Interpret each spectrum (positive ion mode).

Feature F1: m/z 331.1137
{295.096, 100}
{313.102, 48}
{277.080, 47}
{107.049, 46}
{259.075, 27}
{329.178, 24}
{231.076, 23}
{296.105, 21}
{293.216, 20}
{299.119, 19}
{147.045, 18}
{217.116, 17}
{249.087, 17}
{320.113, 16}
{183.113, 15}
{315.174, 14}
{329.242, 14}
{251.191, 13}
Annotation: Tentative composition C18H19O6+. This scan alone may not settle the call. Some main peaks are unassigned, so the spectrum may be mixed. Eluted at 221 s.

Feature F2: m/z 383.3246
{365.315, 100} = C22H41N2O2+ (H2O lost)
{348.288, 77} = C22H38NO2+ (H2O + NH3 lost)
{349.289, 39}
{383.326, 38} = precursor
{366.320, 20}
{133.102, 14} = C10H13+
{332.166, 13}
{381.185, 12}
{255.164, 12}
{335.042, 12}
{249.220, 11} = C17H29O+
{117.068, 11}
{328.156, 11}
{228.978, 10}
{272.076, 10}
{339.217, 10}
{126.087, 10}
{310.148, 10}
Annotation: Ion C22H43N2O3+, likely [M+H]+ of C22H42N2O3; structure open. This scan alone may not settle the call. Eluted at 311 s.

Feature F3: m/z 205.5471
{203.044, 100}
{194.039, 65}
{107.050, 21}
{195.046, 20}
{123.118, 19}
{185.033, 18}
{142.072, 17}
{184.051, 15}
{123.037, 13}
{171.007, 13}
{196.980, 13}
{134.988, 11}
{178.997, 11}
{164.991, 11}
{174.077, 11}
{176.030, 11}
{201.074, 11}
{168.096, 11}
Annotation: Unassigned. Eluted at 207 s.

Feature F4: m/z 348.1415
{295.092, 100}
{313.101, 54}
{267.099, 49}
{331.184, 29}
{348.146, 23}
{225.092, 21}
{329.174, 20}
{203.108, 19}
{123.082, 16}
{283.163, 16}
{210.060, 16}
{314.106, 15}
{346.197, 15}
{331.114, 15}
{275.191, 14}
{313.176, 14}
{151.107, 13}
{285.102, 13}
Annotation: Ion formula C18H22NO6+; adduct and structure open. This scan alone may not settle the call. Some main peaks are unassigned, so the spectrum may be mixed. Eluted at 206 s.

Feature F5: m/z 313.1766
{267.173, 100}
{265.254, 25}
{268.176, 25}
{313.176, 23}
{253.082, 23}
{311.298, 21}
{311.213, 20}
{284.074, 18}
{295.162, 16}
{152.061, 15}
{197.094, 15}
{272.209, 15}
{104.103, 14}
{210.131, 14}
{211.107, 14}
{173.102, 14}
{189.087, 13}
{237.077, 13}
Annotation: Tentative composition C20H25O3+. This scan alone may not settle the call. Some main peaks are unassigned, so the spectrum may be mixed. Eluted at 245 s.

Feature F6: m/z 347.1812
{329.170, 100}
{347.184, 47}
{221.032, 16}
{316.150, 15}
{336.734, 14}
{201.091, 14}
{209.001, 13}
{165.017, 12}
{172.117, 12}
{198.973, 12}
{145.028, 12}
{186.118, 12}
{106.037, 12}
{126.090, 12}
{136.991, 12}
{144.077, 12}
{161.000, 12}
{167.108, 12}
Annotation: Tentative composition C20H27O5+. This scan alone may not settle the call. Eluted at 300 s.

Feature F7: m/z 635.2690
{591.281, 100} = C32H39N4O7+ (CO2 lost)
{305.148, 92}
{635.269, 61} = precursor
{287.134, 31}
{633.169, 25}
{633.294, 21}
{86.096, 20} = C5H12N+
{403.150, 20}
{274.138, 19} = C11H20N3O5+
{442.008, 19}
{337.202, 17}
{469.172, 16}
{633.247, 16}
{439.205, 15}
{576.276, 15} = C32H38N3O7+ (CHNO2 lost)
{450.195, 15}
{594.038, 15}
{592.282, 14}
Annotation: Tentative composition C33H39N4O9+. This scan alone may not settle the call. Eluted at 209 s.

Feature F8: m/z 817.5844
{373.274, 100} = C24H37O3+
{355.260, 49} = C24H35O2+
{374.275, 44}
{356.265, 20}
{391.287, 18} = C24H39O4+
{817.587, 14} = precursor
{392.297, 14}
{227.173, 12}
{150.084, 10}
{173.132, 9} = C13H17+
{215.176, 9}
{219.124, 9} = C10H19O5+
{337.245, 8}
{271.170, 8} = C18H23O2+
{310.269, 8}
{161.134, 8}
{313.210, 7}
{494.214, 7}
Annotation: Tentative composition C48H81O10+. Eluted at 309 s.

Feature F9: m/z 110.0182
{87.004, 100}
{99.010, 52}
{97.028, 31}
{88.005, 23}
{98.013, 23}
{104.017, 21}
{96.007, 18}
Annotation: Likely magnesium adduct ion: MgC2H7O2Na+. Eluted at 187 s.

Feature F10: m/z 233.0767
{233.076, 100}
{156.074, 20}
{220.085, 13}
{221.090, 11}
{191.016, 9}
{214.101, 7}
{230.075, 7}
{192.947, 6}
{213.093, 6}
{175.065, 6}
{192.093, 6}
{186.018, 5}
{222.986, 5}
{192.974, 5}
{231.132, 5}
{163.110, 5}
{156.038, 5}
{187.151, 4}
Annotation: Tentative composition C11H14NaO4+. This ion alone may not settle the call. Eluted at 211 s.

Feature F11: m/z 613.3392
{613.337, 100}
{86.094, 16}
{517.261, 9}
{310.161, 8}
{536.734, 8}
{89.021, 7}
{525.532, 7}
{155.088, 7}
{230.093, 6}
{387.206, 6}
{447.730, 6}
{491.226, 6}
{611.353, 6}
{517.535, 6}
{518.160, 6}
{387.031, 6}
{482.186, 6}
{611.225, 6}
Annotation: Tentative composition C26H54NaO14+. This ion alone may not settle the call. Eluted at 186 s.

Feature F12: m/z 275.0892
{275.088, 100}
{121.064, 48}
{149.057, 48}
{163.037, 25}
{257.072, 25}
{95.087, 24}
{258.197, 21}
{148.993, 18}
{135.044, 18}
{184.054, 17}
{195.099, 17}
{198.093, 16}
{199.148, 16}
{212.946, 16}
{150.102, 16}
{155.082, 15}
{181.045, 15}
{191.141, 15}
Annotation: Tentative composition C15H15O5+. This scan alone may not settle the call. Some main peaks are unassigned, so the spectrum may be mixed. Eluted at 247 s.

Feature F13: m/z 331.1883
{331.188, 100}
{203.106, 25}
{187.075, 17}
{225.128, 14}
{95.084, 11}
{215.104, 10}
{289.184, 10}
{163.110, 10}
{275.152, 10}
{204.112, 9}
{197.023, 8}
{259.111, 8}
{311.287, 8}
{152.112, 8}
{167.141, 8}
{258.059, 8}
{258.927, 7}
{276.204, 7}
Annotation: Tentative composition C20H27O4+. This scan alone may not settle the call. Eluted at 328 s.

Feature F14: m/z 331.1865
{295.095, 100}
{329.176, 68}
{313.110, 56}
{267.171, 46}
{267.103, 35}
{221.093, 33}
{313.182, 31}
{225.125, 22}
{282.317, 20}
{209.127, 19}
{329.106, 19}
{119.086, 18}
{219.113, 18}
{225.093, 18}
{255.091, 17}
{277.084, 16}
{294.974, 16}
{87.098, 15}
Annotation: Tentative composition C20H27O4+. This scan alone may not settle the call. Some main peaks are unassigned, so the spectrum may be mixed. Eluted at 207 s.

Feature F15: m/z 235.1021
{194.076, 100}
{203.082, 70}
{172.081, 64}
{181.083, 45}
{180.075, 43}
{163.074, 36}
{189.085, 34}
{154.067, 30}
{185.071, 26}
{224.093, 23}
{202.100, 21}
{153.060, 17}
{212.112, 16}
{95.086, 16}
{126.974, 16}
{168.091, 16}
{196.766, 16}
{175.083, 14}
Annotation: Precursor loses C2H4O2 to 175.083. Small ions: 95.086 C7H11+. Eluted at 243 s.

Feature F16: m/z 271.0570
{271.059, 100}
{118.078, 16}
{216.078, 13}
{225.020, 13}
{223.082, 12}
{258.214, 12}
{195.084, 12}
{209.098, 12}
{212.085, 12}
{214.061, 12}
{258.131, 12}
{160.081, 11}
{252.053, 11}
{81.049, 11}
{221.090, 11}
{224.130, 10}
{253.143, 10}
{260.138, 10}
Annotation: Tentative composition C15H11O5+. This scan alone may not settle the call. Some main peaks are unassigned, so the spectrum may be mixed. Eluted at 263 s.

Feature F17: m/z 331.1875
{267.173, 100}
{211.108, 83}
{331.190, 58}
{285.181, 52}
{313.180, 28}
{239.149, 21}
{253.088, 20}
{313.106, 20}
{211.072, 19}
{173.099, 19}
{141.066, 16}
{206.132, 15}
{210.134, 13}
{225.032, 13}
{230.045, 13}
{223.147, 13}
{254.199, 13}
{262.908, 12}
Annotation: Tentative composition C20H27O4+. Some main peaks are unassigned, so the spectrum may be mixed. Eluted at 242 s.

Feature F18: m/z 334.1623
{281.116, 100} = C18H17O3+ (2 H2O + NH3 lost)
{282.116, 21}
{133.062, 19}
{205.081, 19}
{271.132, 19} = C17H19O3+ (CH5NO2 lost)
{300.151, 14}
{166.038, 14}
{123.115, 13} = C9H15+
{86.099, 11}
{239.105, 11} = C16H15O2+ (C2H9NO3 lost)
{261.108, 11}
{299.129, 11} = C18H19O4+ (H2O + NH3 lost)
{84.080, 10} = C5H10N+
{315.198, 10}
{297.191, 10}
{161.057, 10}
{281.080, 10}
{318.173, 10}
Annotation: Tentative composition C18H24NO5+. This scan alone may not settle the call. Eluted at 195 s.

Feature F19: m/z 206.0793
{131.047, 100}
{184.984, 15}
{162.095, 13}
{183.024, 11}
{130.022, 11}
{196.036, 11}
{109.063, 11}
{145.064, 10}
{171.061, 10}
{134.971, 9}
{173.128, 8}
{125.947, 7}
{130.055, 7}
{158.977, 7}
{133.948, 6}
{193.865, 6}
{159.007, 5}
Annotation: Tentative composition C11H12NO3+. This scan alone may not settle the call. Some main peaks are unassigned, so the spectrum may be mixed. Eluted at 186 s.

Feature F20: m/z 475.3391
{177.164, 100} = C13H21+
{457.333, 38} = C29H45O4+ (H2O lost)
{203.182, 25}
{281.174, 22} = C16H25O4+
{458.330, 18}
{393.321, 18}
{161.133, 15} = C12H17+
{459.338, 15}
{250.172, 14}
{407.152, 14}
{245.157, 13}
{149.061, 12} = C9H9O2+
{139.114, 12}
{422.311, 11}
{473.277, 11}
{109.101, 11} = C8H13+
{439.224, 11}
{456.277, 11}
Annotation: Tentative composition C29H47O5+. This scan alone may not settle the call. Eluted at 314 s.

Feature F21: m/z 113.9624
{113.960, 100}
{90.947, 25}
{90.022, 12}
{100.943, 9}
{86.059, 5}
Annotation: Likely inorganic or metal-containing ion. This scan alone may not settle the call. Eluted at 218 s.

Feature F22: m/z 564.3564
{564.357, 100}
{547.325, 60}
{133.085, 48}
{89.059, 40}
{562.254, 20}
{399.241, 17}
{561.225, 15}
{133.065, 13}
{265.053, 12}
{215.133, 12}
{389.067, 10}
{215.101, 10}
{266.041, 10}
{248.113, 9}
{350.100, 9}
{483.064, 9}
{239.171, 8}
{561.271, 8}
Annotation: Ion formula C24H54NO13+; adduct and structure open. This scan alone may not settle the call. Eluted at 178 s.

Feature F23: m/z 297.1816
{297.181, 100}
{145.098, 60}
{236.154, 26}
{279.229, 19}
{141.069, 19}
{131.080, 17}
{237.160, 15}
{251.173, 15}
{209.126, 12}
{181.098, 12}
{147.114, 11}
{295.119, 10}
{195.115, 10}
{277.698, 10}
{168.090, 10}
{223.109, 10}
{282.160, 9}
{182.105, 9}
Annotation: Precursor loses C2H4O2 to 237.160. Small ions: 131.080 C5H11N2O2+. Eluted at 306 s.

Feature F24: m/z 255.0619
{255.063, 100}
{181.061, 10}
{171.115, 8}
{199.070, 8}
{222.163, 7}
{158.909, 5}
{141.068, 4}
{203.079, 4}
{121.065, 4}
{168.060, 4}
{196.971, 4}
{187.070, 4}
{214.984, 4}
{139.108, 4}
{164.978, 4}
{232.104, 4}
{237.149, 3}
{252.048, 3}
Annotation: Precursor loses C2H2O3 to 181.061. Eluted at 224 s.

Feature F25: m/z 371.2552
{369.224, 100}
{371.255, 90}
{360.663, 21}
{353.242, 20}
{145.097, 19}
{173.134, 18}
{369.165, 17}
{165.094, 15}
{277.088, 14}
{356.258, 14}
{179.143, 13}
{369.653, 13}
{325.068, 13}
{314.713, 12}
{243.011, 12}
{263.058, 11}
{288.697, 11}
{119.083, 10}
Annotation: Tentative composition C24H35O3+. This scan alone may not settle the call. Some main peaks are unassigned, so the spectrum may be mixed. Eluted at 284 s.

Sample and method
Species: Mus musculus
MS platform: maXis
Preparation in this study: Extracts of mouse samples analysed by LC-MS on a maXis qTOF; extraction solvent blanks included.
Dataset: Steatohepatitis progresses to cancer via immunosuppression of HCC
